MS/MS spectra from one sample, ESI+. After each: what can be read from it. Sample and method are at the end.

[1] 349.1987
55.0548 [0.017] (C4H7+)
57.0704 [0.030] (C4H9+)
67.0546 [0.031] (C5H7+)
69.0702 [0.057] (C5H9+)
81.0700 [0.077] (C6H9+)
83.0857 [0.040] (C6H11+)
91.0544 [0.016] (C7H7+)
93.0699 [0.033] (C7H9+)
95.0855 [0.073] (C7H11+)
97.1013 [0.032] (C7H13+)
105.0700 [0.029] (C8H9+)
107.0856 [0.052] (C8H11+)
109.1013 [0.041] (C8H13+)
119.0855 [0.030] (C9H11+)
121.1013 [0.038] (C9H13+)
131.0860 [0.015] (C10H11+)
133.1014 [0.037] (C10H13+)
135.1166 [0.042] (C10H15+)
145.1014 [0.028] (C11H13+)
147.1168 [0.027] (C11H15+)
149.1327 [0.017] (C11H17+)
159.1170 [0.017] (C12H15+)
173.1322 [0.024] (C13H17+)
183.1172 [0.016] (C14H15+)
187.1488 [0.015] (C14H19+)
191.1798 [0.034] (C14H23+)
199.1509 [0.016]
209.1914 [0.028]
219.0996 [0.015] (C11H16NaO3+)
281.1059 [0.055]
299.1164 [0.028]
313.1817 [0.020]
313.2167 [0.047]
331.1898 [0.158] (C18H28NaO4+ (H2O lost))
331.2273 [0.040]
349.1992 [1.000] (C18H30NaO5+ (precursor))
Interpretation: Ion formula probably C18H30NaO5+. tR 4.6 min.

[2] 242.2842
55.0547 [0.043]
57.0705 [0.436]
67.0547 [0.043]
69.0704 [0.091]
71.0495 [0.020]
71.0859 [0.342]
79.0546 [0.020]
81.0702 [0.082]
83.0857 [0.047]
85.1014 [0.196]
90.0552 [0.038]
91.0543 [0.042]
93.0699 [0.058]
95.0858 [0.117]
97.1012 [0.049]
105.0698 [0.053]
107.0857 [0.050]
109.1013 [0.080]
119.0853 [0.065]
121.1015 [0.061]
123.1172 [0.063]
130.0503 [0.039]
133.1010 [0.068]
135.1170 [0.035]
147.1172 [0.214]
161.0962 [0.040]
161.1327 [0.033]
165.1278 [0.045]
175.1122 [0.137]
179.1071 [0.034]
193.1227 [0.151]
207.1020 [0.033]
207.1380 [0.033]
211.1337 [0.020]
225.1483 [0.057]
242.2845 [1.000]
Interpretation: Ion formula C16H36N+; adduct and structure open. tR 4.5 min.

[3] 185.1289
83.0858 [0.043] (C6H11+)
84.9599 [0.115]
98.0602 [0.063] (C5H8NO+ (C4H9NO lost))
100.0758 [0.063] (C5H10NO+ (C4H7NO lost))
125.1075 [0.256] (C7H13N2+ (C2H4O2 lost))
126.0915 [1.000] (C7H12NO+ (C2H5NO lost))
143.1181 [0.141] (C7H15N2O+ (C2H2O lost))
185.1289 [0.200] (C9H17N2O2+ (precursor))
Interpretation: Likely formula C9H16N2O2 ([M+H]+, ion C9H17N2O2+). tR 4.5 min.
Chance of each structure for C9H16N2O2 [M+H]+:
- N-[3-(2-oxopyrrolidin-1-yl)propyl]acetamide, CC(=O)NCCCN1CCCC1=O 0.43
- other 0.57

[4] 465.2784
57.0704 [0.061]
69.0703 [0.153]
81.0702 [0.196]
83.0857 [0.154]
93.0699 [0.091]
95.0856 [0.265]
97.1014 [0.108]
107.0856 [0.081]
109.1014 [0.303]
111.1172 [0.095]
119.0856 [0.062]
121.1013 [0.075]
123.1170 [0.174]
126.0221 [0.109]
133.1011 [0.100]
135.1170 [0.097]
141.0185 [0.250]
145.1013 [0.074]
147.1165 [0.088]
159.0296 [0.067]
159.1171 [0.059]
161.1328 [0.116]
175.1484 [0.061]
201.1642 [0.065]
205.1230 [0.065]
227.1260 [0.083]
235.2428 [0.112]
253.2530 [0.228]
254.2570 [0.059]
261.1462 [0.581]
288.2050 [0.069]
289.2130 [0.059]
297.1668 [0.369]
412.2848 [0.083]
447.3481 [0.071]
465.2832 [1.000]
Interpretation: Low-mass fragments fit 161.1328 C12H17+, 159.1171 C12H15+, 147.1165 C11H15+, 145.1013 C11H13+, 135.1170 C10H15+, 133.1011 C10H13+, 123.1170 C9H15+, 121.1013 C9H13+, 119.0856 C9H11+, 111.1172 C8H15+, 109.1014 C8H13+, 107.0856 C8H11+, 97.1014 C7H13+, 95.0856 C7H11+, 93.0699 C7H9+, 83.0857 C6H11+, 81.0702 C6H9+, 69.0703 C5H9+, 57.0704 C4H9+. tR 4.5 min.

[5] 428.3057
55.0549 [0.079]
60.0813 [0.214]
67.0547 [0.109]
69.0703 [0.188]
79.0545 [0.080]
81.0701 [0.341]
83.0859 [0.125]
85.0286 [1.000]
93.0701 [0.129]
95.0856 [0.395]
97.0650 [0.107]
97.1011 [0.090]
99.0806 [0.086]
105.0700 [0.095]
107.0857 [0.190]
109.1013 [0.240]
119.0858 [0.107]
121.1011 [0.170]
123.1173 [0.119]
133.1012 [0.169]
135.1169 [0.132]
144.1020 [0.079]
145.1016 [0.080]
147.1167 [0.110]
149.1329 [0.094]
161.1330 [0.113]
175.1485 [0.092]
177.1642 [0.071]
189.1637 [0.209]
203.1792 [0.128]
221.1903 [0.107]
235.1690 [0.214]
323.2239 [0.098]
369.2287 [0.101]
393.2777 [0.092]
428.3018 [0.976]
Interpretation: Low-mass fragments fit 161.1330 C12H17+, 149.1329 C11H17+, 147.1167 C11H15+, 145.1016 C11H13+, 135.1169 C10H15+, 133.1012 C10H13+, 123.1173 C9H15+, 121.1011 C9H13+, 119.0858 C9H11+, 109.1013 C8H13+, 107.0857 C8H11+, 105.0700 C8H9+, 99.0806 C6H11O+, 97.1011 C7H13+, 97.0650 C6H9O+, 95.0856 C7H11+, 93.0701 C7H9+, 85.0286 C4H5O2+, 83.0859 C6H11+, 81.0701 C6H9+, 79.0545 C6H7+, 69.0703 C5H9+, 67.0547 C5H7+, 60.0813 C3H10N+, 55.0549 C4H7+. Possible markers: 85.0286 (the acylcarnitine marker). tR 4.5 min.

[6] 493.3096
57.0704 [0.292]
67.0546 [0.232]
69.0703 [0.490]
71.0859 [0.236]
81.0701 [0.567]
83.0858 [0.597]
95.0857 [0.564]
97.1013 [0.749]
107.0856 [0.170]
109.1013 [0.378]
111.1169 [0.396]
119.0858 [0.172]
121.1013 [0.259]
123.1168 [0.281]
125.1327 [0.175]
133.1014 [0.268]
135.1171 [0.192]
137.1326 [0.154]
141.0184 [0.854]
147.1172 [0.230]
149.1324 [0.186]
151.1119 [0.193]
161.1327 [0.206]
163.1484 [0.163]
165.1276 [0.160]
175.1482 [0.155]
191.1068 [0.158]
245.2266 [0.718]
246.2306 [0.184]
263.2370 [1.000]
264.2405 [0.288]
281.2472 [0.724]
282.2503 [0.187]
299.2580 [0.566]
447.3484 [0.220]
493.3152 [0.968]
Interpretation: Low-mass fragments fit 165.1276 C11H17O+, 163.1484 C12H19+, 161.1327 C12H17+, 149.1324 C11H17+, 147.1172 C11H15+, 137.1326 C10H17+, 135.1171 C10H15+, 133.1014 C10H13+, 125.1327 C9H17+, 123.1168 C9H15+, 121.1013 C9H13+, 119.0858 C9H11+, 111.1169 C8H15+, 109.1013 C8H13+, 107.0856 C8H11+, 97.1013 C7H13+, 95.0857 C7H11+, 83.0858 C6H11+, 81.0701 C6H9+, 71.0859 C5H11+, 69.0703 C5H9+, 67.0546 C5H7+, 57.0704 C4H9+. Formula candidates: C27H45N2O4S+ 0.45. tR 4.5 min.

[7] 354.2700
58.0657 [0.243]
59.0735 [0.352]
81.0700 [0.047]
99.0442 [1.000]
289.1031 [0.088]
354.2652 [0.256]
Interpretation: Low-mass fragments fit 99.0442 C5H7O2+, 58.0657 C3H8N+. tR 4.6 min.

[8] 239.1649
55.0548 [0.216] (C4H7+)
57.0704 [0.164] (C4H9+)
67.0546 [0.371] (C5H7+)
69.0703 [0.383] (C5H9+)
71.0495 [0.165] (C4H7O+)
79.0546 [0.228] (C6H7+)
81.0702 [0.616] (C6H9+)
83.0859 [0.303] (C6H11+)
89.0599 [0.324]
91.0543 [0.295] (C7H7+)
93.0701 [0.325] (C7H9+)
95.0493 [0.239] (C6H7O+)
95.0857 [0.754] (C7H11+)
105.0700 [0.329] (C8H9+)
107.0857 [0.254] (C8H11+)
109.1014 [0.552] (C8H13+)
111.0806 [0.167] (C7H11O+)
119.0858 [0.489] (C9H11+)
121.1013 [0.197] (C9H13+)
123.0806 [0.278] (C8H11O+)
123.1167 [0.180] (C9H15+)
133.1014 [0.339] (C10H13+)
134.0965 [0.167]
135.1166 [0.167] (C10H15+)
137.0963 [0.326] (C9H13O+)
145.1015 [0.182] (C11H13+ (C3H10O3 lost))
147.1172 [0.201] (C11H15+ (C3H8O3 lost))
161.1328 [0.466] (C12H17+ (C2H6O3 lost))
175.1483 [0.568] (C13H19+ (CH2O2 + H2O lost))
178.0780 [0.213]
185.1324 [0.345] (C14H17+ (3 H2O lost))
193.1015 [1.000]
193.1588 [0.357] (C13H21O+ (CH2O2 lost))
203.1436 [0.433] (C14H19O+ (2 H2O lost))
221.1541 [0.581] (C14H21O2+ (H2O lost))
239.1641 [0.462] (C14H23O3+ (precursor))
Interpretation: Ion formula C14H23O3+; adduct and structure open. tR 4.6 min.

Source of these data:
Source: Homo sapiens
Mass spectrometer: Q Exactive
Run details: material: urine; method: C18 positive ESI, Q Exactive; clinical group: healthy; extract: methanol
Title: Amerindians UrbanizationGradient
Accession: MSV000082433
